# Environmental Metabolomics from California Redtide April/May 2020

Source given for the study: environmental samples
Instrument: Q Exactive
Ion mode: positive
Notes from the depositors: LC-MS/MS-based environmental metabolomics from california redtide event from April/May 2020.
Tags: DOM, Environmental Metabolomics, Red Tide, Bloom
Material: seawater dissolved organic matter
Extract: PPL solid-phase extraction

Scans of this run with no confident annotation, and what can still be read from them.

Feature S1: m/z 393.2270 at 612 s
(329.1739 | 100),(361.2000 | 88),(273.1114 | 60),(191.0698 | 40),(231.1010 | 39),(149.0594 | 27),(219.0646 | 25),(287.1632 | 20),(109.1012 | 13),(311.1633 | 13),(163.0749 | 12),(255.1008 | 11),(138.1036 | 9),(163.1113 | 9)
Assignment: Ion C22H33O6+, likely [M+H]+ of C22H32O6; structure open.

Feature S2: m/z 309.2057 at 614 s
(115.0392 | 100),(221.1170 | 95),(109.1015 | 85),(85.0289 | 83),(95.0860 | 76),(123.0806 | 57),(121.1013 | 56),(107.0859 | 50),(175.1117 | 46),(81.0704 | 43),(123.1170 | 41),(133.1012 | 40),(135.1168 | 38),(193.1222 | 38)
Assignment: The ion is C18H29O4+. This scan alone may not settle the call. (p = 0.98).
Assigned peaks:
  221.1170 C13H17O3+ (C5H12O lost)
  193.1222 C12H17O2+ (C6H12O2 lost)
  175.1117 C12H15O+ (C6H14O3 lost)
  135.1168 C10H15+ (C8H14O4 lost)
  123.1170 C9H15+ (C9H14O4 lost)
  115.0392 C5H7O3+ (C13H22O lost)
  109.1015 C8H13+
  107.0859 C8H11+
  95.0860 C7H11+
  85.0289 C4H5O2+
  81.0704 C6H9+

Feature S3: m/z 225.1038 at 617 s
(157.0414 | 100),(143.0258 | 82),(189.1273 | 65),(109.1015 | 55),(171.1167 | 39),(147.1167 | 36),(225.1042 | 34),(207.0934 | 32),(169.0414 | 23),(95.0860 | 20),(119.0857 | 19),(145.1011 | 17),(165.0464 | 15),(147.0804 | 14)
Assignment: Ion C13H18ClO+, likely [M+H]+ of C13H17ClO; structure open. (p = 0.78).
Assigned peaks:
  225.1042 precursor
  207.0934 C13H16Cl+ (H2O lost)
  189.1273 C13H17O+ (HCl lost)
  171.1167 C13H15+ (H3ClO lost)
  169.0414 C9H10ClO+ (C4H8 lost)
  165.0464 C10H10Cl+ (C3H8O lost)
  157.0414 C8H10ClO+ (C5H8 lost)
  147.1167 C11H15+ (C2H3ClO lost)
  147.0804 C10H11O+ (C3H7Cl lost)
  145.1011 C11H13+ (C2H5ClO lost)
  143.0258 C7H8ClO+ (C6H10 lost)
  119.0857 C9H11+ (C4H7ClO lost)
  109.1015 C8H13+ (C5H5ClO lost)
  95.0860 C7H11+ (C6H7ClO lost)

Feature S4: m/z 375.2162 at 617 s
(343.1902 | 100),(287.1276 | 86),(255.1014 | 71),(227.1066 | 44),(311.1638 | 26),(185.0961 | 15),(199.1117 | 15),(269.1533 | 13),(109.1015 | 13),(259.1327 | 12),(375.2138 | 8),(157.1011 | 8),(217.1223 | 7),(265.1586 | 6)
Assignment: Ion C22H31O5+, likely [M+H]+ of C22H30O5; structure open. (p = 0.84).
Assigned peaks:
  375.2138 precursor
  343.1902 C21H27O4+ (CH4O lost)
  311.1638 C20H23O3+ (C2H8O2 lost)
  287.1276 C17H19O4+ (C5H12O lost)
  269.1533 C18H21O2+ (C4H10O3 lost)
  265.1586 C19H21O+ (C3H10O4 lost)
  259.1327 C16H19O3+ (C6H12O2 lost)
  227.1066 C15H15O2+ (C7H16O3 lost)
  217.1223 C14H17O2+ (C8H14O3 lost)
  199.1117 C14H15O+ (C8H16O4 lost)
  185.0961 C13H13O+ (C9H18O4 lost)
  157.1011 C12H13+
  109.1015 C8H13+

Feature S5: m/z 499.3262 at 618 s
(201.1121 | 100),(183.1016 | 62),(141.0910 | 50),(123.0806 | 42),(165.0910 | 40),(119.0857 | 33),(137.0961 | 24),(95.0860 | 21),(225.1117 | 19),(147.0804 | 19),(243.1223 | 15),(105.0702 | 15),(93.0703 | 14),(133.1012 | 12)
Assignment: Ion C27H47O8+, likely [M+H]+ of C27H46O8; structure open. (p = 0.86).
Assigned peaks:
  243.1223 C12H19O5+
  225.1117 C12H17O4+
  201.1121 C10H17O4+
  183.1016 C10H15O3+
  165.0910 C10H13O2+
  147.0804 C10H11O+
  141.0910 C8H13O2+
  137.0961 C9H13O+
  119.0857 C9H11+
  105.0702 C8H9+
  95.0860 C7H11+
  93.0703 C7H9+

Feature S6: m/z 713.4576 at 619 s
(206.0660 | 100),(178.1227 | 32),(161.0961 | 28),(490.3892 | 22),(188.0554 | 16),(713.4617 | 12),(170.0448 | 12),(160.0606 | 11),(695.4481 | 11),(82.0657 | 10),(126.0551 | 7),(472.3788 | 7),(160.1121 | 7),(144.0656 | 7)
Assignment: Best ion formula, uncertain: C37H65N2O11+. (p = 0.79).
Assigned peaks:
  713.4617 precursor
  695.4481 C37H63N2O10+ (H2O lost)
  490.3892 C30H52NO4+
  472.3788 C30H50NO3+
  206.0660 C7H12NO6+
  188.0554 C7H10NO5+
  178.1227 C11H16NO+
  170.0448 C7H8NO4+
  161.0961 C11H13O+
  160.1121 C11H14N+
  160.0606 C6H10NO4+
  144.0656 C6H10NO3+
  126.0551 C6H8NO2+
  82.0657 C5H8N+

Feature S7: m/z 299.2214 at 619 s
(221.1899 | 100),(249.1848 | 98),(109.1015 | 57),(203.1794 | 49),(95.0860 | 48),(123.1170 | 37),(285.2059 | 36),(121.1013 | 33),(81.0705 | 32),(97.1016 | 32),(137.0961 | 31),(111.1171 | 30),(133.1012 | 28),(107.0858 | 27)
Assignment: Tentatively the lipid FA 16:2;O2 methyl ester (C17H30O4, [M+H]+). (p = 0.52).
Assigned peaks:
  285.2059 C16H29O4+ (CH2 lost)
  249.1848 C16H25O2+ (CH6O2 lost)
  221.1899 C15H25O+ (C2H6O3 lost)
  203.1794 C15H23+ (C2H8O4 lost)
  137.0961 C9H13O+ (C8H18O3 lost)
  123.1170 C9H15+ (C8H16O4 lost)
  111.1171 C8H15+ (C9H16O4 lost)
  109.1015 C8H13+ (C9H18O4 lost)
  107.0858 C8H11+ (C9H20O4 lost)
  97.1016 C7H13+
  95.0860 C7H11+
  81.0705 C6H9+

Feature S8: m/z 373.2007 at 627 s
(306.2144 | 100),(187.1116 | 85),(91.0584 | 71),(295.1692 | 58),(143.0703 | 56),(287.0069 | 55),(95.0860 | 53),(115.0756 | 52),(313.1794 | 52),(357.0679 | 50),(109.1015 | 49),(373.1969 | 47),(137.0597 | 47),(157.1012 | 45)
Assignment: The ion is C22H29O5+. (p = 0.97).
Assigned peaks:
  313.1794 C20H25O3+ (C2H4O2 lost)
  295.1692 C20H23O2+ (C2H6O3 lost)
  187.1116 C13H15O+ (C9H14O4 lost)
  157.1012 C12H13+
  143.0703 C7H11O3+
  137.0597 C8H9O2+
  115.0756 C6H11O2+
  109.1015 C8H13+
  95.0860 C7H11+
